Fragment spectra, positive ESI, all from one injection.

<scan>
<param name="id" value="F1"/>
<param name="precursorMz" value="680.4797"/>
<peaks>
<Peak m_z="495.2659" relInt="1000" ion="C30H40O4P+"/>
<Peak m_z="551.3270" relInt="852" ion="C34H48O4P+"/>
<Peak m_z="607.3898" relInt="503" ion="C38H56O4P+"/>
<Peak m_z="496.2716" relInt="366"/>
<Peak m_z="663.4495" relInt="246" ion="C42H64O4P+"/>
<Peak m_z="552.3342" relInt="239"/>
<Peak m_z="439.2000" relInt="231" ion="C26H32O4P+"/>
<Peak m_z="608.3973" relInt="202"/>
<Peak m_z="664.4500" relInt="123" ion="C41H63NO4P+"/>
<Peak m_z="497.2612" relInt="87"/>
<Peak m_z="614.5432" relInt="69"/>
<Peak m_z="440.2050" relInt="67"/>
<Peak m_z="609.4114" relInt="65"/>
<Peak m_z="383.1364" relInt="56" ion="C22H24O4P+"/>
<Peak m_z="553.3248" relInt="50"/>
<Peak m_z="677.4763" relInt="49"/>
<Peak m_z="677.5668" relInt="37"/>
<Peak m_z="678.5637" relInt="36"/>
</peaks>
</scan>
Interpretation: [M+NH4]+ of C42H63O4P, probably Tris(2,4-di-tert-butylphenyl)phosphate, CC(C)(C)c1ccc(OP(=O)(Oc2ccc(C(C)(C)C)cc2C(C)(C)C)Oc2ccc(C(C)(C)C)cc2C(C)(C)C)c(C(C)(C)C)c1. Class: Organic phosphoric acids and derivatives. Confidence 0.78. It comes off at 595 s.
Possible structures for C42H63O4P [M+NH4]+ (probability): Tris(2,4-di-tert-butylphenyl)phosphate, CC(C)(C)c1ccc(OP(=O)(Oc2ccc(C(C)(C)C)cc2C(C)(C)C)Oc2ccc(C(C)(C)C)cc2C(C)(C)C)c(C(C)(C)C)c1 0.78 | not listed 0.22

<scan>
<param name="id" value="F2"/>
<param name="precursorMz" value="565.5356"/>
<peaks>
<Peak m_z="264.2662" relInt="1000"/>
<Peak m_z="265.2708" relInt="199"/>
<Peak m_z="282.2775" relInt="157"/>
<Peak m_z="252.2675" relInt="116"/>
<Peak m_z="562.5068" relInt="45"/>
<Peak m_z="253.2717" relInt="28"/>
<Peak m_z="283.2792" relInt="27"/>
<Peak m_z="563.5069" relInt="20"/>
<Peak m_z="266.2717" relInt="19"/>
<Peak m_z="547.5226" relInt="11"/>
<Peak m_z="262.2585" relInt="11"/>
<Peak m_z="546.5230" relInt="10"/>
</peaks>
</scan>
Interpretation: A weak lead: Cer 36:2;O2, C36H69NO3, [M+H]+. What was isolated is the M+1 isotope of that ion. Confidence 0.68. It comes off at 567 s.

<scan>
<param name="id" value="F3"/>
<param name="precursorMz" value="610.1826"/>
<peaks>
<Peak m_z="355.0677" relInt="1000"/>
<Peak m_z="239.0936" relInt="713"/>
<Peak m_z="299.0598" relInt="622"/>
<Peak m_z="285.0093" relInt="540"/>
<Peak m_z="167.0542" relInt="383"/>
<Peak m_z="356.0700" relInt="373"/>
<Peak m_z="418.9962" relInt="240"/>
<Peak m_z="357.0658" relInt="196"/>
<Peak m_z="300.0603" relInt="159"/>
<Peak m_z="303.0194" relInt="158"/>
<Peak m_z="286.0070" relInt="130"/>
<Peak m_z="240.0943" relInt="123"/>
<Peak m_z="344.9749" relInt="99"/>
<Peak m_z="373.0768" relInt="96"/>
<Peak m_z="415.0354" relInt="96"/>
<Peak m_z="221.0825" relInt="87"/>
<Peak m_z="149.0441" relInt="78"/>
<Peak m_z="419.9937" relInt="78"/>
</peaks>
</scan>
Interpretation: Likely siloxane background ion. This scan alone may not settle the call. Confidence 0.93. It comes off at 589 s.

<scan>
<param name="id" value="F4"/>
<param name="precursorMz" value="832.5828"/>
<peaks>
<Peak m_z="184.0731" relInt="1000"/>
<Peak m_z="649.5097" relInt="200"/>
<Peak m_z="146.9803" relInt="191" ion="C2H5NaO4P+"/>
<Peak m_z="650.5253" relInt="127"/>
<Peak m_z="773.5039" relInt="104" ion="C43H75NaO8P+"/>
<Peak m_z="832.5834" relInt="92" ion="C46H84NNaO8P+ precursor"/>
<Peak m_z="774.5137" relInt="63"/>
<Peak m_z="649.4590" relInt="60"/>
<Peak m_z="627.5338" relInt="44"/>
<Peak m_z="341.3011" relInt="41" ion="C21H41O3+"/>
<Peak m_z="651.5303" relInt="38"/>
<Peak m_z="773.4319" relInt="37"/>
<Peak m_z="774.4563" relInt="31"/>
<Peak m_z="185.0770" relInt="30"/>
<Peak m_z="207.0175" relInt="29"/>
<Peak m_z="183.9821" relInt="24"/>
<Peak m_z="628.5592" relInt="23"/>
<Peak m_z="775.4724" relInt="17"/>
</peaks>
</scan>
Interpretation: Ion formula probably C46H84NNaO8P+. Class: Glycerophospholipids. Confidence 0.61. It comes off at 553 s.

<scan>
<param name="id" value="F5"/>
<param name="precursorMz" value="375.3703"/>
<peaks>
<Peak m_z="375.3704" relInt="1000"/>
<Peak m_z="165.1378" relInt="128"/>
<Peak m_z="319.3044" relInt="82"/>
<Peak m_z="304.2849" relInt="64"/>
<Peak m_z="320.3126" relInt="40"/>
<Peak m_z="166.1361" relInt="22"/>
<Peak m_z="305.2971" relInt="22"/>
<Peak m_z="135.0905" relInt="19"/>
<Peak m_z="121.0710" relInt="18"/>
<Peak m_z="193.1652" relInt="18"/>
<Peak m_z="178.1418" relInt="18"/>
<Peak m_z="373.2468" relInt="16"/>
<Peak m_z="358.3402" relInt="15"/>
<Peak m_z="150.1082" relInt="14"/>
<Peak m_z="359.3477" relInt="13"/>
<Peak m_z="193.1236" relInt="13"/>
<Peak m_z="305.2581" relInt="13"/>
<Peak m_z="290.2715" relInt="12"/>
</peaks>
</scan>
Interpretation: Losses from the precursor: NH3 to 358.3402, C4H8 to 319.3044. Fragments with one fitting formula: 165.1378 C10H17N2+. No confident formula. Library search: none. It comes off at 573 s.

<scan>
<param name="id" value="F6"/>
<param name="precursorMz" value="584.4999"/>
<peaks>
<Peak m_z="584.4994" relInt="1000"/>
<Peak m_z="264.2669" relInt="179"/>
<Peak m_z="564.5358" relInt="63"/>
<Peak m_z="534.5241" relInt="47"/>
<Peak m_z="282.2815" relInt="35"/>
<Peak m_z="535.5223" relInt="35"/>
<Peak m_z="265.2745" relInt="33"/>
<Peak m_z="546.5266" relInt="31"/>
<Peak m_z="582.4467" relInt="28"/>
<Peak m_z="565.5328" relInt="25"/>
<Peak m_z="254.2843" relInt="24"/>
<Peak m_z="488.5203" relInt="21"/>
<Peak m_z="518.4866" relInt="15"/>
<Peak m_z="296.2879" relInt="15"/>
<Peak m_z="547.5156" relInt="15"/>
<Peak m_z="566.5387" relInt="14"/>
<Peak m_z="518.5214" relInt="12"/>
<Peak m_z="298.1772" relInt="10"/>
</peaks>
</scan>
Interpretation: Ion formula probably C38H66NO3+. This scan alone may not settle the call. It comes off at 543 s.

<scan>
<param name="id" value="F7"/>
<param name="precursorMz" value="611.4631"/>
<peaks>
<Peak m_z="611.4627" relInt="1000" ion="C39H63O5+ precursor"/>
<Peak m_z="331.2244" relInt="774" ion="C21H31O3+"/>
<Peak m_z="283.2639" relInt="741" ion="C18H35O2+"/>
<Peak m_z="284.2604" relInt="204"/>
<Peak m_z="333.2373" relInt="192" ion="C21H33O3+"/>
<Peak m_z="264.2591" relInt="192"/>
<Peak m_z="332.2307" relInt="184"/>
<Peak m_z="357.2358" relInt="97"/>
<Peak m_z="329.2081" relInt="90" ion="C21H29O3+"/>
<Peak m_z="331.1726" relInt="85"/>
<Peak m_z="609.3221" relInt="77"/>
<Peak m_z="609.4612" relInt="72"/>
<Peak m_z="121.0944" relInt="69"/>
<Peak m_z="319.2231" relInt="64" ion="C20H31O3+"/>
<Peak m_z="303.2181" relInt="63"/>
<Peak m_z="334.2462" relInt="61"/>
<Peak m_z="546.5187" relInt="59"/>
<Peak m_z="609.4175" relInt="57"/>
</peaks>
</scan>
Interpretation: Ion formula probably C39H63O5+. This scan alone may not settle the call. Confidence 0.70. It comes off at 569 s.

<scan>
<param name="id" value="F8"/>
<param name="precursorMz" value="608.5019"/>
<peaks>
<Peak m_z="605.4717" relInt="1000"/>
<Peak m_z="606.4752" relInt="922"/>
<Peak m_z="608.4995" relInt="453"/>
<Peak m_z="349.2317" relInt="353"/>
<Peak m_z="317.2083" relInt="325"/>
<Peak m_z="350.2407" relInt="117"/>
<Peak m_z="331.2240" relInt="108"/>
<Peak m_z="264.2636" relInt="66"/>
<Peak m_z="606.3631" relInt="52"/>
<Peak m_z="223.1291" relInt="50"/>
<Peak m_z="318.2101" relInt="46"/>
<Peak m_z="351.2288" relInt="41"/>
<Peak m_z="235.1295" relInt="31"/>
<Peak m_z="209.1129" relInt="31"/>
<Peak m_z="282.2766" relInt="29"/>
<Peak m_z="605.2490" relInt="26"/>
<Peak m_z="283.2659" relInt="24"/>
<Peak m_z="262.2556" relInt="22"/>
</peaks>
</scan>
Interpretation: Ion formula C38H67NNaO3+; adduct and structure open. Another ion of the same compound would help confirm this. Some main peaks are unassigned, so the spectrum may be mixed. It comes off at 544 s.

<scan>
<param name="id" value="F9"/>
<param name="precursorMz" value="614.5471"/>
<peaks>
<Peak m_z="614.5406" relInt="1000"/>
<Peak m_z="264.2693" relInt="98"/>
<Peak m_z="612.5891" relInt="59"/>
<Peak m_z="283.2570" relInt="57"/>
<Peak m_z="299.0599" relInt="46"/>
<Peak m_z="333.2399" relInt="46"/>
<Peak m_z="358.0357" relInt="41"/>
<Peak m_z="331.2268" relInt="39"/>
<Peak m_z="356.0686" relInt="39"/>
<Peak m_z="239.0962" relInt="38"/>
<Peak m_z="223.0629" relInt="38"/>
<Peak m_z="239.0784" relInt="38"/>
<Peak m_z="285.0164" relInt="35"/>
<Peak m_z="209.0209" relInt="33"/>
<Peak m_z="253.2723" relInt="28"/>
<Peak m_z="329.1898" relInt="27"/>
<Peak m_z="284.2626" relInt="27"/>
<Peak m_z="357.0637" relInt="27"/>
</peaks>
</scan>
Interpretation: Ion formula probably C38H73NNaO3+. Another ion of the same compound would help confirm this. It comes off at 598 s.

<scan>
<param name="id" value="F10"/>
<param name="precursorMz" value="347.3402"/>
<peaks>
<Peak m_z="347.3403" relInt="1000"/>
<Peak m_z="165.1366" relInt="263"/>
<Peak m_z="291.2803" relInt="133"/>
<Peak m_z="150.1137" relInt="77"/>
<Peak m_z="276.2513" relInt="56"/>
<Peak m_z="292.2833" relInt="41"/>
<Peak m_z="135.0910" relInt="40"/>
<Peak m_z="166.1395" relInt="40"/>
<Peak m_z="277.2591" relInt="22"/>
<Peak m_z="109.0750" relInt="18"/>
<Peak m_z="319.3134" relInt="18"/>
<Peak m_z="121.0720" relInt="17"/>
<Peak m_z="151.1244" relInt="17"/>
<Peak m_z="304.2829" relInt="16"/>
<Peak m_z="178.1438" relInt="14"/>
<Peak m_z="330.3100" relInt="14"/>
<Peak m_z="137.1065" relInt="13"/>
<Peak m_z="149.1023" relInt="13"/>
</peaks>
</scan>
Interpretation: Tentative formulas, best first: C23H43N2+ (score 0.72, explains 57%). The first would be C23H42N2 as [M+H]+. Under C23H43N2+: fragments: 291.2803 C19H35N2+, 165.1366 C10H17N2+, 137.1065 C8H13N2+, 135.0910 C8H11N2+, 109.0750 C6H9N2+. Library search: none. It comes off at 544 s.

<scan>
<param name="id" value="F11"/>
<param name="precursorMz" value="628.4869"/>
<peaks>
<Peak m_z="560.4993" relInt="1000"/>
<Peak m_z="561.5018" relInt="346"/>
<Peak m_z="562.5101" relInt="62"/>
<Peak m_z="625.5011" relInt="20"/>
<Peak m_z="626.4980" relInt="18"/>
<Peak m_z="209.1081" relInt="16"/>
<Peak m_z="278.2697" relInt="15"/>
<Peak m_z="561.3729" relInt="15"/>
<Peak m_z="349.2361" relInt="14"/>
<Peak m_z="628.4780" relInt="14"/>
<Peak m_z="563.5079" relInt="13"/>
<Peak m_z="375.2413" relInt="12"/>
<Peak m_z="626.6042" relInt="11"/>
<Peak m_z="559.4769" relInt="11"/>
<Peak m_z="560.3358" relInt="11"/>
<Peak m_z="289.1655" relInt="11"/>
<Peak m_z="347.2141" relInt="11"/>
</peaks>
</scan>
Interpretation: Ion formula probably C37H67NNaO5+. Another ion of the same compound would help confirm this. Confidence 0.55. It comes off at 562 s.

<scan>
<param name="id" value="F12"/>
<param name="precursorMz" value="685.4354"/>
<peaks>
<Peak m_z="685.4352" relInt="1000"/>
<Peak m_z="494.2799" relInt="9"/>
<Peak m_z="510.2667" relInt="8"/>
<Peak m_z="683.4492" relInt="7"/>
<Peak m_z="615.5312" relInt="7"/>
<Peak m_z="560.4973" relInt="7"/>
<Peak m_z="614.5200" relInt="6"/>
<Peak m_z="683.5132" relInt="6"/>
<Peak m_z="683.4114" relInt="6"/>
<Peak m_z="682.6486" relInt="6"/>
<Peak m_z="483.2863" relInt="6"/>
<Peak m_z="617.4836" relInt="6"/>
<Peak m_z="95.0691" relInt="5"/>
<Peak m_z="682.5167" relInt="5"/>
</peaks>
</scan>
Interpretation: Ion formula C42H63NaO4P+; adduct and structure open. Another ion of the same compound would help confirm this. It comes off at 591 s.

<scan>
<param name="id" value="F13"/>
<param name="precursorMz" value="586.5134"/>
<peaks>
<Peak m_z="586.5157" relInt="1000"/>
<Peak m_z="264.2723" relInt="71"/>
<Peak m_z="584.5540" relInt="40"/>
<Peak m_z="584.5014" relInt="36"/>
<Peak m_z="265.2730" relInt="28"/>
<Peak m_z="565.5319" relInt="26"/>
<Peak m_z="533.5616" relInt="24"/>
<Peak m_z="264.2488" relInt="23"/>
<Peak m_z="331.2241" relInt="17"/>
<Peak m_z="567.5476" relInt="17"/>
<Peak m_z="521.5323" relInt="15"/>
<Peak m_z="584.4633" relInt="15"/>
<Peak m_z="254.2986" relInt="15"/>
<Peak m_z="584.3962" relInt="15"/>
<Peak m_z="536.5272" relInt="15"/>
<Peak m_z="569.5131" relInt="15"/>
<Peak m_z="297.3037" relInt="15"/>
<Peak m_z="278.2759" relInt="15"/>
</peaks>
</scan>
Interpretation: Ion formula probably C38H68NO3+. This scan alone may not settle the call. It comes off at 564 s.

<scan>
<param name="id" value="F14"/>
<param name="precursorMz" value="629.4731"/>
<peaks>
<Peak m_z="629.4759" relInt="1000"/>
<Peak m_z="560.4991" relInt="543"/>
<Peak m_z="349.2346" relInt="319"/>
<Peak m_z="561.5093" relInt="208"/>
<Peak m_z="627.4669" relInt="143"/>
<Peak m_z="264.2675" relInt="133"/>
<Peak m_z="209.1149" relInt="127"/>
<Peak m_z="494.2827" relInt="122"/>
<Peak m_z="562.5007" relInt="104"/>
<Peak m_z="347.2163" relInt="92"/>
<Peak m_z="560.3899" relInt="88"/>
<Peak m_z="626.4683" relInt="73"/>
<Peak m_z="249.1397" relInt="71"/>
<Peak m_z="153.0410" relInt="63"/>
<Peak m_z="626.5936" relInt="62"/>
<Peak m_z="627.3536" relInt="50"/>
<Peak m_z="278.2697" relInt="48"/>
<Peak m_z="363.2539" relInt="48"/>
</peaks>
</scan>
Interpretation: Ion formula probably C37H66NaO6+. This scan alone may not settle the call. It comes off at 559 s.

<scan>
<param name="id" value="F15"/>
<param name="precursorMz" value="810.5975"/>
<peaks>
<Peak m_z="184.0729" relInt="1000"/>
<Peak m_z="146.9805" relInt="518"/>
<Peak m_z="672.6218" relInt="276"/>
<Peak m_z="673.6357" relInt="170"/>
<Peak m_z="627.5370" relInt="157"/>
<Peak m_z="810.5953" relInt="139" ion="C46H85NO8P+ precursor"/>
<Peak m_z="751.5339" relInt="126"/>
<Peak m_z="605.5413" relInt="114"/>
<Peak m_z="625.5229" relInt="107"/>
<Peak m_z="603.5357" relInt="88" ion="C39H71O4+"/>
<Peak m_z="626.5306" relInt="74"/>
<Peak m_z="749.5152" relInt="70"/>
<Peak m_z="808.5862" relInt="66"/>
<Peak m_z="185.0714" relInt="60"/>
<Peak m_z="628.5271" relInt="55" ion="C40H70NO4+"/>
<Peak m_z="752.5201" relInt="55" ion="C42H75NO8P+"/>
<Peak m_z="164.9917" relInt="45"/>
<Peak m_z="750.5181" relInt="42"/>
</peaks>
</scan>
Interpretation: C46H85NO8P+; most likely C46H84NO8P as [M+H]+. No structure assigned. Class: Glycerophospholipids. Confidence 0.76. It comes off at 582 s.

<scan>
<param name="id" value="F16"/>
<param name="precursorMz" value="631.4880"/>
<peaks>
<Peak m_z="631.4883" relInt="1000" ion="C37H68NaO6+ precursor"/>
<Peak m_z="349.2317" relInt="220" ion="C19H34NaO4+"/>
<Peak m_z="350.2326" relInt="55"/>
<Peak m_z="629.5927" relInt="49"/>
<Peak m_z="235.1281" relInt="38" ion="C12H20NaO3+"/>
<Peak m_z="629.4763" relInt="38"/>
<Peak m_z="331.2188" relInt="18"/>
<Peak m_z="209.1138" relInt="18" ion="C10H18NaO3+"/>
<Peak m_z="351.2377" relInt="17"/>
<Peak m_z="223.1297" relInt="12"/>
<Peak m_z="249.1500" relInt="11"/>
<Peak m_z="373.2328" relInt="10" ion="C21H34NaO4+"/>
<Peak m_z="349.1412" relInt="9"/>
<Peak m_z="347.3419" relInt="9"/>
<Peak m_z="332.2236" relInt="8"/>
<Peak m_z="209.0876" relInt="8"/>
<Peak m_z="375.2423" relInt="8"/>
<Peak m_z="235.0953" relInt="8"/>
</peaks>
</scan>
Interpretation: C37H68NaO6+; most likely C37H68O6 as [M+Na]+. No structure assigned. Class: Glycerolipids. This scan alone may not settle the call. Confidence 0.87. It comes off at 547 s.

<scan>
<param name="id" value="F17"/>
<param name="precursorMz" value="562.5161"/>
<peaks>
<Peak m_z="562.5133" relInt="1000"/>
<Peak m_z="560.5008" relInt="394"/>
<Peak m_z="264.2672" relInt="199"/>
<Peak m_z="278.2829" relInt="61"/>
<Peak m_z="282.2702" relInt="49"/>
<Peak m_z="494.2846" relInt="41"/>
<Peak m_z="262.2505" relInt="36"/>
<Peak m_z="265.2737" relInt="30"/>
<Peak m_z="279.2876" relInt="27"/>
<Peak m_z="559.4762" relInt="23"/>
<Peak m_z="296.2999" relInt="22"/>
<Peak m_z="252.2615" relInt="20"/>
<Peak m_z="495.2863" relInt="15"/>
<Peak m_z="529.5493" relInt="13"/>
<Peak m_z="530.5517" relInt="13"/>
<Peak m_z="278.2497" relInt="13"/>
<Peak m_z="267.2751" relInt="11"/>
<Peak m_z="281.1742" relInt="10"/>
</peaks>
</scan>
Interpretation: Ion formula C36H68NO3+; adduct and structure open. This scan alone may not settle the call. It comes off at 576 s.

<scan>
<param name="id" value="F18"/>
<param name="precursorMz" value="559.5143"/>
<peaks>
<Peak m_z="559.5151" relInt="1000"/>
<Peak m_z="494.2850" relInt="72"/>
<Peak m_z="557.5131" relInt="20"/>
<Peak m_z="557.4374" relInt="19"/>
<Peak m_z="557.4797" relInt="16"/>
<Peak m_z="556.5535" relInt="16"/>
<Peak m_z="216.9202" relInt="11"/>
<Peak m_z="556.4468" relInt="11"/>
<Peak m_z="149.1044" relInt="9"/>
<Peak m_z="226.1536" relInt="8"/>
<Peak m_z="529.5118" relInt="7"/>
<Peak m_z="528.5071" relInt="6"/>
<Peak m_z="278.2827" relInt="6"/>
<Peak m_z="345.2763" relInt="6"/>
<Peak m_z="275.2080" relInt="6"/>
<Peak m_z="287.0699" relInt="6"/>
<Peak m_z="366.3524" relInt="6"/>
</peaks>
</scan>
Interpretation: Ion formula C34H68N2NaO2+; adduct and structure open. Another ion of the same compound would help confirm this. It comes off at 588 s.

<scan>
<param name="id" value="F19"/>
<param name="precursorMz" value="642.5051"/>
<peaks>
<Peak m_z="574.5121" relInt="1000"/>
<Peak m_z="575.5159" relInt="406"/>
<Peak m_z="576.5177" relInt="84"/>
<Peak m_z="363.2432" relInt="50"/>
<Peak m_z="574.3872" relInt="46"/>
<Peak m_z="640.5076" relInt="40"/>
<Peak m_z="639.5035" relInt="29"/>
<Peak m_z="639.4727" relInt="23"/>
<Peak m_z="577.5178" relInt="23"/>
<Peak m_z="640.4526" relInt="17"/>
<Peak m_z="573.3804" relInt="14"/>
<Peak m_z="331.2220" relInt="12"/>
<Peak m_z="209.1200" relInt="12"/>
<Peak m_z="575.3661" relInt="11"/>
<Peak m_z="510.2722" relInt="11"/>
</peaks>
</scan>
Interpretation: Likely inorganic or metal-containing ion. Confidence 0.80. It comes off at 576 s.

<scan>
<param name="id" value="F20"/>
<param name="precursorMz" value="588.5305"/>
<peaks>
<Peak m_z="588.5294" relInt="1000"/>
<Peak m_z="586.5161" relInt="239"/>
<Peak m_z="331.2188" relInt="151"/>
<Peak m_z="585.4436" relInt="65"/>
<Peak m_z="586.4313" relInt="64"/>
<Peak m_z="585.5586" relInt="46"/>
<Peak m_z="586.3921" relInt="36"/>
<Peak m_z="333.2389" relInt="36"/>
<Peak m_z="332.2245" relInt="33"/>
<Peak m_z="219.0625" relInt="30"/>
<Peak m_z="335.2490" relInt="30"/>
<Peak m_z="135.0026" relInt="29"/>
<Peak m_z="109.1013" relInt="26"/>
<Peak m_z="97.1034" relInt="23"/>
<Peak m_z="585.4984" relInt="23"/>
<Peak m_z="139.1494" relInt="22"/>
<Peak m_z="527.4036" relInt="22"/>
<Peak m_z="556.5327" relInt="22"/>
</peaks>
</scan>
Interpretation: Ion formula probably C38H70NO3+. This scan alone may not settle the call. It comes off at 586 s.

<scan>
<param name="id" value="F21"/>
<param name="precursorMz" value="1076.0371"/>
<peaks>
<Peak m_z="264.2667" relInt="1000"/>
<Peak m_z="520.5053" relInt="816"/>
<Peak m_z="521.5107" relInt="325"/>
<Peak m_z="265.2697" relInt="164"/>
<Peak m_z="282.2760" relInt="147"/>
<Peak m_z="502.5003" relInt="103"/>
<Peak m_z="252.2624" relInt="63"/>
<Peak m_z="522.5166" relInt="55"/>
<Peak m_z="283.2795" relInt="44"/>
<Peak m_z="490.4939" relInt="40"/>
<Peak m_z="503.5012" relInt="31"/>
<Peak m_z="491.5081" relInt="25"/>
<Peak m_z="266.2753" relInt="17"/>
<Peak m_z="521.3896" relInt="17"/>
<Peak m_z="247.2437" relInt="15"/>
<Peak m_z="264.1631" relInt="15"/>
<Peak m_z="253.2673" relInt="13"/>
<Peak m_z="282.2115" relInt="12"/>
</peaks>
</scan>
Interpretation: Ion formula C68H135N2O6+; adduct and structure open. Another ion of the same compound would help confirm this. Some main peaks are unassigned, so the spectrum may be mixed. It comes off at 565 s.

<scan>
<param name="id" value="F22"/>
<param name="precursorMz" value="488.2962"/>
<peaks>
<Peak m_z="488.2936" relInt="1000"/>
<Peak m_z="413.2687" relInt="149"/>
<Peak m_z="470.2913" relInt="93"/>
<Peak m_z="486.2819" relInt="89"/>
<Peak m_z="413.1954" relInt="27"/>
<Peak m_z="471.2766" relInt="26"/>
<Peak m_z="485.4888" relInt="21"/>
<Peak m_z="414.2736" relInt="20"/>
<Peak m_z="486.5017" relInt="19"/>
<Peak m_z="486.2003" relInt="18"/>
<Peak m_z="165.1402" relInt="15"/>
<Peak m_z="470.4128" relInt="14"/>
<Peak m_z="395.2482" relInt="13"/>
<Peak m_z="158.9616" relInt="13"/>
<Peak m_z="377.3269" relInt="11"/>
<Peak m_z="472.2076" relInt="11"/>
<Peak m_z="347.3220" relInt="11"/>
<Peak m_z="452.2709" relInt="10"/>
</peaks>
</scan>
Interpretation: Tentatively glycocholic acid, CC(CCC(=O)NCC(=O)O)C1CCC2C3C(O)CC4CC(O)CCC4(C)C3CC(O)C12C or a related isomer (C26H43NO6, [M+Na]+). It comes off at 573 s.

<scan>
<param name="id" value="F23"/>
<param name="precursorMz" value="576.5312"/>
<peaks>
<Peak m_z="278.2822" relInt="1000" ion="C19H36N+"/>
<Peak m_z="279.2868" relInt="232"/>
<Peak m_z="296.2939" relInt="170" ion="C19H38NO+"/>
<Peak m_z="266.2820" relInt="129" ion="C18H36N+"/>
<Peak m_z="510.2756" relInt="55"/>
<Peak m_z="297.2976" relInt="43"/>
<Peak m_z="573.4910" relInt="33"/>
<Peak m_z="530.5329" relInt="27"/>
<Peak m_z="574.4645" relInt="22"/>
<Peak m_z="267.2827" relInt="21"/>
<Peak m_z="276.2684" relInt="20"/>
<Peak m_z="250.2488" relInt="19"/>
<Peak m_z="511.2912" relInt="16"/>
<Peak m_z="262.2487" relInt="16"/>
<Peak m_z="280.2588" relInt="15"/>
<Peak m_z="278.1747" relInt="13"/>
<Peak m_z="121.0979" relInt="13"/>
<Peak m_z="109.1056" relInt="12"/>
</peaks>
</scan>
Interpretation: C37H70NO3+; most likely C37H69NO3 as [M+H]+. No structure assigned. This scan alone may not settle the call. Confidence 0.75. It comes off at 558 s.

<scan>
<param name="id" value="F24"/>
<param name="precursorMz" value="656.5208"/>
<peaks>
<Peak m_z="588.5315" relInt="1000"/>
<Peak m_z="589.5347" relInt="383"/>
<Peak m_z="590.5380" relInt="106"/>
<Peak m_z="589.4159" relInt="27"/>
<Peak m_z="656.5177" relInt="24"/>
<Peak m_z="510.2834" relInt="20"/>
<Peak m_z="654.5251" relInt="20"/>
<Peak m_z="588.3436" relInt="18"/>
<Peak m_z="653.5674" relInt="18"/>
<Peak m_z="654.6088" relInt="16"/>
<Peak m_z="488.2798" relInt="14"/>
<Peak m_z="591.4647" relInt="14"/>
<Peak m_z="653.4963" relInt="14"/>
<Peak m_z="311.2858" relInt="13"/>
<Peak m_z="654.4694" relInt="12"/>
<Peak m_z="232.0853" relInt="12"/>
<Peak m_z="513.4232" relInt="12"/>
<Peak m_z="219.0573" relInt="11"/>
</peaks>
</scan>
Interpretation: Likely inorganic or metal-containing ion. Confidence 0.80. It comes off at 592 s.

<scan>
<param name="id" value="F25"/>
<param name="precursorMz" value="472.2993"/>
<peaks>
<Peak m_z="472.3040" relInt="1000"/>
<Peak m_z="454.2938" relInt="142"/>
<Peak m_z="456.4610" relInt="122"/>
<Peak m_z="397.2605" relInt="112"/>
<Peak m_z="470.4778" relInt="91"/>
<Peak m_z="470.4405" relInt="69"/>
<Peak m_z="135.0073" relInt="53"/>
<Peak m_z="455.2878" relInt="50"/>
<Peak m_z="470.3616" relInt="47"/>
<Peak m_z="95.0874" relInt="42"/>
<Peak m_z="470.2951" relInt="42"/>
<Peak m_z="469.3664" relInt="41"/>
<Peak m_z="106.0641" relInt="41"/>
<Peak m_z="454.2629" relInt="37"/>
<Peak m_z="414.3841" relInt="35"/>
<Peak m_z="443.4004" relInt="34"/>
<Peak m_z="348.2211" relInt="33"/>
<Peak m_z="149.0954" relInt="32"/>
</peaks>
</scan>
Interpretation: Ion formula probably C26H43NNaO5+. This scan alone may not settle the call. It comes off at 572 s.

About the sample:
Source given for the study: animalia
MS platform: maXis
Preparation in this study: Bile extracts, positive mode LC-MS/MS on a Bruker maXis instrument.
Material: bile
Method: positive mode LC-MS/MS, maXis
Title: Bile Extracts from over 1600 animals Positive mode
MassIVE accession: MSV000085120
